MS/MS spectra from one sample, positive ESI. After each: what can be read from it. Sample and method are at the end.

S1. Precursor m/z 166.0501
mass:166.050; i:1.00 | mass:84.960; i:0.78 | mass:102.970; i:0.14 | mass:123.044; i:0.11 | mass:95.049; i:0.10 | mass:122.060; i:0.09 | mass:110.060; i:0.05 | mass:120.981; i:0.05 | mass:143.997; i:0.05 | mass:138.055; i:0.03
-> Ion formula C8H8NO3+; adduct and structure open. May be an in-source fragment. Retention 146 s.

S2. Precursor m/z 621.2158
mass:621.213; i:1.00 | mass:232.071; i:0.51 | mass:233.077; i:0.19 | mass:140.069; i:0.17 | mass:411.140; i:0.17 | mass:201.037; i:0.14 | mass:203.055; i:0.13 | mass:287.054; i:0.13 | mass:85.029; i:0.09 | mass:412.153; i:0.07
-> C28H38NaO14+; most likely C28H38O14 as [M+Na]+. No structure assigned. Retention 151 s.
Structure candidates for C28H38O14 [M+Na]+, most likely first: COc1cc(C(OC2OC(CO)C(O)C(O)C2O)C(CO)Oc2c(OC)cc(C=CCO)cc2OC)cc(OC)c1O 0.08; COc1cc(C(O)C(COC2OC(CO)C(O)C(O)C2O)Oc2c(OC)cc(CC=CO)cc2OC)cc(OC)c1O 0.07; none of these 0.85
Fragment ions: 85.029 C4H5O2+; 201.037 C6H10NaO6+; 203.055 C8H11O6+; 232.071 C11H13NaO4+•; 411.140 C21H24NaO7+; 621.213 C28H38NaO14+ (precursor)

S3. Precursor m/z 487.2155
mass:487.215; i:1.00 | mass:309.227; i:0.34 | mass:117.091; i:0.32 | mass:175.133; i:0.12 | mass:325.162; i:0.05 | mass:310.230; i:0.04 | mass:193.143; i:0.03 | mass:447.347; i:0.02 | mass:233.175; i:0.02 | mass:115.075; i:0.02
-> Ion formula probably C21H36NaO11+. Retention 149 s.
Fragment ions: 115.075 C6H11O2+; 117.091 C6H13O2+; 175.133 C9H19O3+; 193.143 C9H21O4+; 233.175 C12H25O4+; 309.227 C15H33O6+ (C6H3NaO5 lost); 325.162 C15H26NaO6+ (C6H10O5 lost); 487.215 C21H36NaO11+ (precursor)

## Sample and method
Sample origin: Zea mays
Mass spectrometer: Q-Exactive
Preparation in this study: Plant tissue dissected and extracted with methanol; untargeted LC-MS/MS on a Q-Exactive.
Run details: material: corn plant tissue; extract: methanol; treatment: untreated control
Data set: Corn-Bacillus Interaction V
